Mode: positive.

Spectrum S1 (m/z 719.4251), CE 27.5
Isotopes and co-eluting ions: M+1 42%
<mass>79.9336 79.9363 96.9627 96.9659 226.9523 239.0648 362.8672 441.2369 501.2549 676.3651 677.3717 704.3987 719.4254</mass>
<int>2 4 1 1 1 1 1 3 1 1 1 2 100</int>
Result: Ion formula probably C40H60N2NaO8+. Another ion of the same compound would help confirm this. tR 236 s.

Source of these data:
Sample origin: Homo sapiens
Mass spectrometer: Thermo Q Exactive Orbitrap
Preparation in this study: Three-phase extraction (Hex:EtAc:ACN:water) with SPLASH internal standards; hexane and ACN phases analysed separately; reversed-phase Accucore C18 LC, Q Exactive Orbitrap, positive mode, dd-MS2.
This injection: material: adipose tissue; clinical group: healthy; extract: acetonitrile phase (polar lipids); sample source: Abdominal WAT; chromatography: Reversed phase; Thermo Accucore C18 (150 x 2.1mm,2.6um)
Title: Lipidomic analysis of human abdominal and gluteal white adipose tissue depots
